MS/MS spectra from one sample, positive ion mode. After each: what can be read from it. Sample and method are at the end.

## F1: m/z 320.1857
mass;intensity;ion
320.185;100;precursor
74.097;5;C4H12N+
178.086;5;C10H12NO2+
274.112;4;
302.176;4;C18H24NO3+
84.045;4;C4H6NO+
135.044;3;C8H7O2+
162.092;3;C10H12NO+
302.105;3;
231.114;3;
Ion C18H26NO4+, likely [M+H]+ of C18H25NO4; structure open. Observed at 2.0 min.

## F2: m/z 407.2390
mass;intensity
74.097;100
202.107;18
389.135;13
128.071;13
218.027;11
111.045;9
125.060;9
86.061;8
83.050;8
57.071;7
By mass alone: 128.071 C6H10NO2+, 125.060 C7H9O2+, 111.045 C6H7O2+, 86.061 C4H8NO+, 83.050 C5H7O+, 74.097 C4H12N+. Formula candidates: C18H35N2O8+ 0.34. Observed at 2.0 min.

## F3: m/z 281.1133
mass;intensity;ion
281.112;100;precursor
263.107;48;
263.139;44;
124.076;35;C7H10NO+
235.106;29;
175.075;28;
161.096;24;
147.080;23;C10H11O+
189.091;21;C12H13O2+
119.086;19;C9H11+
Ion C13H17N2O5+, likely [M+H]+ of C13H16N2O5; structure open. Observed at 2.1 min.

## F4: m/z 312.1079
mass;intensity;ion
74.097;100;C4H12N+
294.098;72;C14H16NO6+
248.092;60;C13H14NO4+
266.102;54;C13H16NO5+
220.097;49;C12H14NO3+
312.107;47;precursor
276.086;45;
294.136;42;
177.091;37;C11H13O2+
202.088;32;
Ion C14H18NO7+, likely [M+H]+ of C14H17NO7; structure open. Observed at 2.1 min.
Ranked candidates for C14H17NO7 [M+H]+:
O=C(O)CCC(NC(Cc1ccc(O)cc1)C(=O)O)C(=O)O, p=27%
CC12C(=O)N(C(CC(=O)O)C(=O)O)C(=O)C1(C)C1CCC2O1, p=3%
something else, p=70%

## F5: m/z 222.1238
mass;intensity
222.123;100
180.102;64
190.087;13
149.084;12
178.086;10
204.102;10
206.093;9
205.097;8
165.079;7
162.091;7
Losses from the precursor: NH3 to 205.097. Formula candidates: C11H16N3O2+ 0.92. Under C11H16N3O2+: assigned ions: 206.093 C10H12N3O2+, 205.097 C11H13N2O2+, 180.102 C10H14NO2+, 162.091 C10H12NO+. Observed at 2.1 min.

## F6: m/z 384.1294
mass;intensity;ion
74.097;100;C4H12N+
320.115;16;
219.086;15;
348.107;14;
366.119;12;C17H20NO8+
274.107;10;
232.098;8;C13H14NO3+
57.071;8;C4H9+
278.103;8;C14H16NO5+
303.086;7;
Tentative composition C17H22NO9+. This scan alone may not settle the call. Observed at 2.1 min.

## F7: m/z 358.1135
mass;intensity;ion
74.097;100;C4H12N+
100.112;44;C6H14N+
213.196;41;
114.091;30;C6H12NO+
322.092;22;C15H16NO7+
220.098;17;C12H14NO3+
340.260;16;
294.098;14;C14H16NO6+
117.139;12;
230.224;12;
Tentative composition C15H20NO9+. Observed at 2.1 min.

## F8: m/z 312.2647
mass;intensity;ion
312.264;100;precursor
168.175;43;C11H22N+
100.113;39;C6H14N+
74.097;12;C4H12N+
294.098;8;
248.092;8;
209.164;6;
128.071;5;C6H10NO2+
252.123;5;
244.202;5;C12H26N3O2+
Tentative composition C17H34N3O2+. Observed at 2.1 min.

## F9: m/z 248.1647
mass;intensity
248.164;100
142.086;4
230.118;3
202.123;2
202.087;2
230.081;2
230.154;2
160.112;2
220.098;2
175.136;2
Ion formula C15H22NO2+; adduct and structure open. Observed at 2.1 min.

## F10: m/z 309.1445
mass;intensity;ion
309.144;100;precursor
291.133;38;
291.096;22;
277.119;15;C14H17N2O4+
263.139;13;C14H19N2O3+
219.061;13;
263.098;13;
175.075;12;
217.087;11;C13H13O3+
173.096;11;C12H13O+
Ion C15H21N2O5+, likely [M+H]+ of C15H20N2O5; structure open. Observed at 2.1 min.

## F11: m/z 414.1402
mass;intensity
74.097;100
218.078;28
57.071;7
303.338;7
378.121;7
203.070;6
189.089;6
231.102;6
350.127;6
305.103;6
By mass alone: 74.097 C4H12N+, 57.071 C4H9+. Observed at 2.2 min.

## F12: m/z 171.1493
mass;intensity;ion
89.072;100;C3H9N2O+
171.149;95;precursor
72.045;85;C3H6NO+
83.086;25;C6H11+
126.091;16;C7H12NO+
143.085;11;
55.055;10;C4H7+
111.044;10;
156.093;10;
125.060;9;
Ion C9H19N2O+, likely [M+H]+ of C9H18N2O; structure open. Observed at 2.2 min.
Ranked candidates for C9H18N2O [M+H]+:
3-Cyclohexyl-1,1-dimethylurea, CN(C)C(=O)NC1CCCCC1, p=29%
something else, p=71%

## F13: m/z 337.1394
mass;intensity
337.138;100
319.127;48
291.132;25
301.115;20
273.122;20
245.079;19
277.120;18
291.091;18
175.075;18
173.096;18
Losses from the precursor: C2H4O2 to 277.120. Observed at 2.2 min.

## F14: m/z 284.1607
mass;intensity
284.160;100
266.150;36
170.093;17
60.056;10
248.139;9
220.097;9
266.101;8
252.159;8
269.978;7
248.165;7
Tentative composition C13H22N3O4+. Another ion of the same compound would help confirm this. Observed at 2.3 min.

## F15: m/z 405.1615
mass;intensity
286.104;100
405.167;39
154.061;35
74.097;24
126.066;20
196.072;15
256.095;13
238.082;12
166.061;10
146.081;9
By mass alone: 166.061 C7H8N3O2+, 146.081 C6H12NO3+, 126.066 C5H8N3O+, 74.097 C4H12N+. Observed at 2.3 min.

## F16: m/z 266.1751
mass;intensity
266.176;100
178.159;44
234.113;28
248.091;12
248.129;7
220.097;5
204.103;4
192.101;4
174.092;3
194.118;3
Ion formula C15H24NO3+; adduct and structure open. Observed at 2.3 min.

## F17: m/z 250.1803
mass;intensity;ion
250.181;100;precursor
91.055;90;C7H7+
158.118;30;C8H16NO2+
58.066;10;C3H8N+
232.096;7;
204.101;4;
219.047;3;
232.134;3;
Ion C15H24NO2+, likely [M]+ of C15H24NO2; structure open. Observed at 2.3 min.
Ranked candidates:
C[N+](C)(CCCCCC(=O)O)Cc1ccccc1 as [M]+ (in silico), p=21%
8-(benzylamino)octanoic acid, O=C(O)CCCCCCCNCc1ccccc1 as [M+H]+, p=3%
something else, p=76%

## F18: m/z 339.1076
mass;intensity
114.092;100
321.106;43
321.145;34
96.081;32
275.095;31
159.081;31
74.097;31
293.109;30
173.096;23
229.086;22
Ion formula C16H19O8+; adduct and structure open. This scan alone may not settle the call. Observed at 2.3 min.

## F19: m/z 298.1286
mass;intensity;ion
298.128;100;precursor
252.123;73;
280.118;52;C14H18NO5+
192.102;45;C11H14NO2+
74.097;42;C4H12N+
280.082;42;
175.075;37;C11H11O2+
238.107;33;
234.112;31;C13H16NO3+
165.091;28;C10H13O2+
Ion C14H20NO6+, likely [M+H]+ of C14H19NO6; structure open. Observed at 2.3 min.

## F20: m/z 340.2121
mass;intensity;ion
340.213;100;precursor
74.097;16;C4H12N+
264.159;11;
282.170;10;C15H24NO4+
114.092;6;C6H12NO+
322.130;5;
294.099;4;
322.094;4;
276.089;3;
304.119;3;
Tentative composition C18H30NO5+. Observed at 2.3 min.

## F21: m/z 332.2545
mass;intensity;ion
114.092;100;C6H12NO+
74.097;41;C4H12N+
242.139;20;
259.165;15;C12H23N2O4+
128.071;12;C6H10NO2+
214.144;6;C11H20NO3+
224.128;5;
111.044;3;
57.071;3;
Tentative composition C16H34N3O4+. Observed at 2.3 min.

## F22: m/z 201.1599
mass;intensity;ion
114.092;100;C6H12NO+
159.149;97;C8H19N2O+
100.113;81;C6H14N+
142.123;56;C8H16NO+
201.160;26;precursor
72.045;12;C3H6NO+
83.086;6;C6H11+
131.119;5;C6H15N2O+
60.045;5;C2H6NO+
183.150;4;
Tentatively N,n'-diacetyl-1,6-diaminohexane, CC(=O)NCCCCCCNC(C)=O (C10H20N2O2, [M+H]+). Observed at 2.4 min.
Ranked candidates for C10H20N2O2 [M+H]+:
N,n'-diacetyl-1,6-diaminohexane, CC(=O)NCCCCCCNC(C)=O, p=59%
something else, p=41%

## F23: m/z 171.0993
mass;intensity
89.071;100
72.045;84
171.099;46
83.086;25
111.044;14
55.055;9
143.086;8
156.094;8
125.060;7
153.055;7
By mass alone: 125.060 C7H9O2+, 111.044 C6H7O2+. Observed at 2.4 min.

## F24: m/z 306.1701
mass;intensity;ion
306.170;100;precursor
274.144;22;C16H20NO3+
96.081;13;C6H10N+
288.159;12;C17H22NO3+
288.125;6;
228.139;6;C15H18NO+
256.134;6;C16H18NO2+
115.040;4;C5H7O3+
190.085;4;
288.089;4;
Ion C17H24NO4+, likely [M+H]+ of C17H23NO4; structure open. This scan alone may not settle the call. Observed at 2.4 min.
Ranked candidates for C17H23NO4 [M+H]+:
COC1CC=C2CCN3CCCC4(O)COC(=O)C=C4C23C1, p=38%
COC1CC=C2CCN3CCCC4(CO)OC(=O)C=C4C23C1, p=6%
COC(=O)C1=CC2CC(O)C3(O)CCCN4CCCC23C4=C1 (in silico), p=3%
something else, p=53%

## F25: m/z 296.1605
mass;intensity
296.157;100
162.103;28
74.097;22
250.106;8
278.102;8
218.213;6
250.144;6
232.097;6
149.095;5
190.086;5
By mass alone: 162.103 C9H12N3+, 74.097 C4H12N+. Formula candidates: C14H22N3O4+ 0.27. Observed at 2.4 min.

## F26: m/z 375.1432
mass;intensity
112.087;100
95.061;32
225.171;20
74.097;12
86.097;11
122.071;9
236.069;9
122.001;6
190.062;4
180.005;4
By mass alone: 122.071 C6H8N3+, 112.087 C5H10N3+, 95.061 C5H7N2+, 86.097 C5H12N+, 74.097 C4H12N+. Observed at 2.4 min.

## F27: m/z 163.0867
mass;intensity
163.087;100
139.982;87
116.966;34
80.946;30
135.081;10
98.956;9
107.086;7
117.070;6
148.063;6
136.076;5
Tentative composition C9H11N2O+. Some main peaks are unassigned, so the spectrum may be mixed. Observed at 2.4 min.

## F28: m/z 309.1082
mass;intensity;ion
291.096;100;
291.134;86;
309.105;74;
292.083;64;C14H14NO6+
175.075;42;C11H11O2+
263.098;39;
263.138;37;
173.096;36;C12H13O+
217.084;35;
203.068;34;
Ion C14H17N2O6+, likely [M+H]+ of C14H16N2O6; structure open. This scan alone may not settle the call. Observed at 2.4 min.

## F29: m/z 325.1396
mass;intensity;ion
251.139;100;C13H19N2O3+
262.107;88;
325.138;85;precursor
266.163;69;
307.128;57;
310.152;53;
191.106;46;C12H15O2+
279.134;39;C14H19N2O4+
74.097;37;C4H12N+
173.096;37;C12H13O+
Tentative composition C15H21N2O6+. Observed at 2.4 min.

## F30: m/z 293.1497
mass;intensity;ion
293.151;100;precursor
265.154;20;
275.139;20;
261.124;14;C14H17N2O3+
195.113;14;C10H15N2O2+
159.080;11;C11H11O+
275.101;10;
201.089;9;
247.100;9;
187.076;7;C12H11O2+
Ion formula C15H21N2O4+; adduct and structure open. Observed at 2.4 min.
Ranked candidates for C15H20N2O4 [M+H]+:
Epiderstatin, CC1CC(C)C(O)=NC1=CC(=O)CC1CC(=O)N=C(O)C1, p=19%
Bripiodionen, CC(C)C1OC(=C2C(=O)C(CC(N)=O)N=C2O)C=CC1C, p=8%
something else, p=73%

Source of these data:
Source given for the study: environmental samples
Instrument: Q Exactive HF
Preparation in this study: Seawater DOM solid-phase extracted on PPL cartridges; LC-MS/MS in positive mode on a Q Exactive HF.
This injection: material: seawater dissolved organic matter; method: LC-MS/MS positive mode, Q Exactive HF; setting: incubation experiment E1; extract: PPL solid-phase extraction
Study: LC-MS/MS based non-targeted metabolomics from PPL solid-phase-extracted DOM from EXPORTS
Keywords: DOM, LC-MS/MS
MassIVE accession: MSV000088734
